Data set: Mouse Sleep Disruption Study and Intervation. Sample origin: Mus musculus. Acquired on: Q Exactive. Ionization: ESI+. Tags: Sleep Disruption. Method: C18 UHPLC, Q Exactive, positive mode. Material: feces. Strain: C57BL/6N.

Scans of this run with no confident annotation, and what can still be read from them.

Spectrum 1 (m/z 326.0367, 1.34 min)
70.0654 (51, C4H8N+), 72.0810 (17), 84.0808 (57), 86.0965 (27), 116.0705 (24), 120.0805 (17, C8H10N+), 213.1235 (21), 232.0284 (17, C9H6N5OS+ (loss of C2H6O2S)), 233.0362 (55, C9H7N5OS+•), 246.0438 (24, C10H8N5OS+ (loss of CH4O2S)), 260.0235 (19, C10H6N5O2S+ (loss of CH6OS)), 261.0312 (41, C10H7N5O2S+•), 308.0262 (72, C11H10N5O2S2+ (loss of H2O)), 326.0371 (100, C11H12N5O3S2+ (precursor))
Call: Tentative composition C11H12N5O3S2+.
Chance of each structure for C11H11N5O3S2 [M+H]+: Urothion, CSc1c(C(O)CO)sc2nc3nc(N)[nH]c(=O)c3nc12 (0.39); none of these (0.61)

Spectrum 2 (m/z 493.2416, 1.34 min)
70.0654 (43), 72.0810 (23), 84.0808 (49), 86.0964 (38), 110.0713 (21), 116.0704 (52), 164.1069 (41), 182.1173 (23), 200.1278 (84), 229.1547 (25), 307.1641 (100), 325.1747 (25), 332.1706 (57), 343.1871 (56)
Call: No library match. No confident formula. By mass alone: 116.0704 C5H10NO2+, 86.0964 C5H12N+, 84.0808 C5H10N+, 72.0810 C4H10N+, 70.0654 C4H8N+. Commonly read as 86.0964 (leucine or isoleucine immonium), 84.0808 (lysine or pipecolate immonium), 70.0654 (proline immonium), though other structures fit.

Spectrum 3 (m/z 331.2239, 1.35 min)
70.0654 (41, C4H8N+), 72.0810 (18, C4H10N+), 84.0444 (9, C4H6NO+), 84.0808 (100, C5H10N+), 86.0965 (57, C5H12N+), 110.0712 (9), 116.0706 (32, C5H10NO2+), 129.1021 (11, C6H13N2O+), 130.0862 (70), 149.0596 (27, C9H9O2+ (loss of C7H22N2O3)), 187.1445 (13, C9H19N2O2+ (loss of C7H12O3)), 199.1808 (13, C11H23N2O+ (loss of C5H8O4)), 268.1903 (18, C15H26NO3+ (loss of CH5NO2)), 331.2221 (51, C16H31N2O5+ (precursor))
Call: Tentative composition C16H31N2O5+.

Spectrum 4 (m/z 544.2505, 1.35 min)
70.0654 (80, C4H8N+), 72.0810 (21, C4H10N+), 84.0446 (16, C4H6NO+), 84.0808 (35, C5H10N+), 86.0964 (26, C5H12N+), 110.0713 (18, C5H8N3+), 116.0706 (46, C5H10NO2+), 129.1017 (16, C6H13N2O+), 195.0762 (62, C9H11N2O3+), 213.1028 (7, C13H13N2O+), 213.1230 (100, C10H17N2O3+), 214.1266 (7), 304.1396 (30), 332.1361 (24, C15H18N5O4+)
Call: Tentative composition C25H34N7O7+.

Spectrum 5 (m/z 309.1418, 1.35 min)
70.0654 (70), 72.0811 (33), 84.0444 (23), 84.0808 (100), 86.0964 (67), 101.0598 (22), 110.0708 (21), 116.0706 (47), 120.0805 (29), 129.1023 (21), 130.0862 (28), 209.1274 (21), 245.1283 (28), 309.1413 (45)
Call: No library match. No confident formula. By mass alone: 120.0805 C8H10N+, 116.0706 C5H10NO2+, 110.0708 C5H8N3+, 101.0598 C5H9O2+, 86.0964 C5H12N+, 84.0808 C5H10N+, 84.0444 C4H6NO+, 72.0811 C4H10N+, 70.0654 C4H8N+. Commonly read as 120.0805 (phenylalanine immonium), 110.0708 (histidine immonium), 86.0964 (leucine or isoleucine immonium), though other structures fit.

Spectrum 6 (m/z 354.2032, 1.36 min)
70.0654 (76, C4H8N+), 72.0810 (38, C4H10N+), 84.0808 (100, C5H10N+), 86.0965 (55, C5H12N+), 110.0714 (48, C5H8N3+), 116.0707 (42, C5H10NO2+), 122.0712 (28, C6H8N3+), 128.0704 (23, C6H10NO2+), 129.1022 (32, C6H13N2O+), 130.0863 (28), 178.0723 (37), 206.0675 (31, C10H10N2O3+•), 308.1958 (25, C16H26N3O3+ (loss of CH2O2)), 354.2027 (75, C17H28N3O5+ (precursor))
Call: Tentative composition C17H28N3O5+. A better scan would help confirm this.

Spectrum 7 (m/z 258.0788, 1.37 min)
70.0654 (24, C4H8N+ (loss of C7H8O4S)), 72.0811 (12, C4H10N+ (loss of C7H6O4S)), 84.0808 (33, C5H10N+ (loss of C6H6O4S)), 86.0965 (32, C5H12N+ (loss of C6H4O4S)), 116.0706 (24, C5H10NO2+ (loss of C6H6O2S)), 126.0549 (19, C6H8NO2+ (loss of C5H8O2S)), 129.1022 (7), 133.0318 (21, C5H9O2S+ (loss of C6H7NO2)), 142.0321 (100, C6H8NOS+ (loss of C5H8O3)), 164.0704 (41, C9H10NO2+ (loss of C2H6O2S)), 170.0269 (20, C7H8NO2S+ (loss of C4H8O2)), 212.0737 (13, C10H14NO2S+ (loss of CH2O2)), 241.0639 (35), 258.0786 (88, C11H16NO4S+ (precursor))
Call: Ion C11H16NO4S+, likely [M+H]+ of C11H15NO4S; structure open. Likely class: Carboxylic acids and derivatives.

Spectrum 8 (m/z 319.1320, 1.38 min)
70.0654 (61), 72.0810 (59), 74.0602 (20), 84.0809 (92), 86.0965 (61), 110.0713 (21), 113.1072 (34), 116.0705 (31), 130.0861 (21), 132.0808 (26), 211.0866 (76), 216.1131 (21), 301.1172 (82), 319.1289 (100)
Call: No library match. No confident formula. By mass alone: 132.0808 C9H10N+, 116.0705 C5H10NO2+, 113.1072 C6H13N2+, 86.0965 C5H12N+, 84.0809 C5H10N+, 74.0602 C3H8NO+, 72.0810 C4H10N+, 70.0654 C4H8N+. Commonly read as 86.0965 (leucine or isoleucine immonium), 84.0809 (lysine or pipecolate immonium), 70.0654 (proline immonium), though other structures fit.

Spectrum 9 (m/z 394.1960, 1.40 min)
70.0654 (48, C4H8N+), 72.0810 (77, C4H10N+), 74.0602 (14, C3H8NO+), 84.0808 (79, C5H10N+), 86.0965 (49, C5H12N+), 110.0713 (17, C5H8N3+), 116.0705 (61, C5H10NO2+), 120.0807 (100, C8H10N+), 129.1020 (26, C6H13N2O+), 130.0857 (16), 136.0758 (17, C8H10NO+), 219.1496 (38, C13H19N2O+ (loss of C6H9NO5)), 309.1794 (34, C16H25N2O4+ (loss of C3H3NO2)), 341.1508 (14, C19H21N2O4+ (loss of 2 H2O + NH3))
Call: Tentatively Val-Phe-Glu, CC(C)C(N)C(=O)NC(Cc1ccccc1)C(=O)NC(CCC(=O)O)C(=O)O or a related isomer (C19H27N3O6, [M+H]+).
Chance of each structure for C19H27N3O6 [M+H]+: Val-Phe-Glu, CC(C)C(N)C(=O)NC(Cc1ccccc1)C(=O)NC(CCC(=O)O)C(=O)O (0.51); none of these (0.49)

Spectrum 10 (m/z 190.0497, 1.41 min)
84.0808 (2), 116.0493 (1, C8H6N+ (loss of C2H2O3)), 116.9662 (1), 128.0491 (1), 131.0854 (1), 139.9819 (2), 143.0852 (1), 146.0596 (1), 162.0549 (23, C9H8NO2+ (loss of CO)), 163.0585 (2), 167.9770 (5), 190.0497 (100, C10H8NO3+ (precursor))
Call: [M+H]+ of C10H7NO3; best candidate, uncertain: Kynurenic acid, O=C(O)c1cc(=O)c2ccccc2[nH]1. Likely class: Quinolines and derivatives.
Chance of each structure for C10H7NO3 [M+H]+: Kynurenic acid, O=C(O)c1cc(=O)c2ccccc2[nH]1 (0.60); none of these (0.40)

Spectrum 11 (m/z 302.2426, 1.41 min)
70.0654 (20, C4H8N+), 72.0810 (47, C4H10N+), 84.0808 (30, C5H10N+), 86.0964 (35, C5H12N+), 98.0964 (24, C6H12N+), 116.0704 (12, C5H10NO2+ (loss of C10H22N2O)), 116.1069 (100, C6H14NO+ (loss of C9H18N2O2)), 129.1021 (11, C6H13N2O+ (loss of C9H19NO2)), 133.1334 (80, C6H17N2O+ (loss of C9H15NO2)), 134.0963 (19, C9H12N+ (loss of C6H20N2O3)), 136.1120 (20, C9H14N+ (loss of C6H18N2O3)), 142.1226 (28, C8H16NO+ (loss of C7H16N2O2)), 164.1069 (18, C10H14NO+ (loss of C5H18N2O2)), 302.2428 (63, C15H32N3O3+ (precursor))
Call: Ion C15H32N3O3+, likely [M+H]+ of C15H31N3O3; structure open.

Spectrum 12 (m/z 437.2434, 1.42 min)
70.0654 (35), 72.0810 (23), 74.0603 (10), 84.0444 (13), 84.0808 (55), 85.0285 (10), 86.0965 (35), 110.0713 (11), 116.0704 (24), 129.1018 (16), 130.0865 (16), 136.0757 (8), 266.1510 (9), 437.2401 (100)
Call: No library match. Ranked ion formulas (unconfirmed): C26H33N2O4+ (93% of fragment height). If right, neutral C26H32N2O4, [M+H]+. Assuming C26H33N2O4+: main product ions: 136.0757 C8H10NO+, 129.1018 C6H13N2O+, 116.0704 C5H10NO2+, 86.0965 C5H12N+, 85.0285 C4H5O2+, 84.0808 C5H10N+, 84.0444 C4H6NO+, 74.0603 C3H8NO+, 72.0810 C4H10N+, 70.0654 C4H8N+.

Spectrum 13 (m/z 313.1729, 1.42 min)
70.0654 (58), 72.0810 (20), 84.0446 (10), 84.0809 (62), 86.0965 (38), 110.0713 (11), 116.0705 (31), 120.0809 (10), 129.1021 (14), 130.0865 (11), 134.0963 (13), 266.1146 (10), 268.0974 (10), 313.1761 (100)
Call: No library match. No confident formula. By mass alone: 134.0963 C9H12N+, 120.0809 C8H10N+, 116.0705 C5H10NO2+, 86.0965 C5H12N+, 84.0809 C5H10N+, 84.0446 C4H6NO+, 72.0810 C4H10N+, 70.0654 C4H8N+. Commonly read as 120.0809 (phenylalanine immonium), 86.0965 (leucine or isoleucine immonium), 84.0809 (lysine or pipecolate immonium), though other structures fit.

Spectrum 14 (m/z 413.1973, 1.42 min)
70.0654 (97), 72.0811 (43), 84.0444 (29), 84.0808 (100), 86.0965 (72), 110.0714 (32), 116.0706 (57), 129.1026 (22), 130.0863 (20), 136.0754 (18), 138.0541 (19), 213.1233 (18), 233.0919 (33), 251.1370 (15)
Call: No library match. No confident formula. By mass alone: 129.1026 C6H13N2O+, 116.0706 C5H10NO2+, 86.0965 C5H12N+, 84.0808 C5H10N+, 84.0444 C4H6NO+, 72.0811 C4H10N+, 70.0654 C4H8N+. Commonly read as 86.0965 (leucine or isoleucine immonium), 84.0808 (lysine or pipecolate immonium), 84.0444 (glutamate or glutamine fragment), though other structures fit.

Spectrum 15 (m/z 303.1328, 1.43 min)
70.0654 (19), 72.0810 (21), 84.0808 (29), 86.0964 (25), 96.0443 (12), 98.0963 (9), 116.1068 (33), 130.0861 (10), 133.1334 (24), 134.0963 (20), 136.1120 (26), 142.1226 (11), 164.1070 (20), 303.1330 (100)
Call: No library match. Ranked ion formulas (unconfirmed): C16H19N2O4+ (100% of fragment height). If right, neutral C16H18N2O4, [M+H]+. Assuming C16H19N2O4+: peaks explained: 164.1070 C10H14NO+, 136.1120 C9H14N+, 134.0963 C9H12N+, 116.1068 C6H14NO+, 98.0963 C6H12N+, 96.0443 C5H6NO+, 86.0964 C5H12N+, 84.0808 C5H10N+, 72.0810 C4H10N+, 70.0654 C4H8N+.
